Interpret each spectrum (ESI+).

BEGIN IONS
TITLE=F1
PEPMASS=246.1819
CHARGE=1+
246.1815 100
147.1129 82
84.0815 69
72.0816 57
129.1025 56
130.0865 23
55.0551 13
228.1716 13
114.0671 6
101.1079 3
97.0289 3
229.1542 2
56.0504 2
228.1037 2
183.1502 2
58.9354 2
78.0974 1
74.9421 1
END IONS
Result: Losses from the precursor: H2O to 228.1716. Assigned ions: 147.1129 C6H15N2O2+, 84.0815 C5H10N+, 72.0816 C4H10N+. Tentatively Valyllysine, CC(C)C(N)C(=O)NC(CCCCN)C(=O)O or a related isomer (C11H23N3O3, [M+H]+). RT 10.3 min.
Ranked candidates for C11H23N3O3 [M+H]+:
- 0.62 Valyllysine, CC(C)C(N)C(=O)NC(CCCCN)C(=O)O
- 0.38 none of these

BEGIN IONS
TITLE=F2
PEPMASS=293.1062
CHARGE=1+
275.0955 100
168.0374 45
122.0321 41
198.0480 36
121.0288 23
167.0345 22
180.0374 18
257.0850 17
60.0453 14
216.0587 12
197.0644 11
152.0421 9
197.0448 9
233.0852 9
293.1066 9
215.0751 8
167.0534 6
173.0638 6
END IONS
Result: Losses from the precursor: H2O to 275.0955, 2 H2O to 257.0850. Ion formula probably C11H18NO8+. What was isolated is the M+1 isotope of that ion. RT 10.3 min.

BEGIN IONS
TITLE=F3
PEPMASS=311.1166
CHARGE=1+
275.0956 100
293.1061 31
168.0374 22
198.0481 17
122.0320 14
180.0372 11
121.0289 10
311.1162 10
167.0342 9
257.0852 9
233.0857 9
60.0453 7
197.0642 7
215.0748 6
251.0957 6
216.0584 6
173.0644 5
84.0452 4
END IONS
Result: Losses from the precursor: H2O to 293.1061, 2 H2O to 275.0956. Composition C11H20NO9+; not identified further. What was isolated is the M+1 isotope of that ion. RT 10.4 min.

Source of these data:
Sample origin: Homo sapiens
Mass spectrometer: Thermo Q Exactive HF hybrid Orbitrap
Material: feces
Time: infancy
Clinical group: peanut allergic
Sample: allergic infant: Allergic infant; chromatography: HILIC; SeQuant ZIC-pHILIC (150 x 2.1 mm,5um)
Project: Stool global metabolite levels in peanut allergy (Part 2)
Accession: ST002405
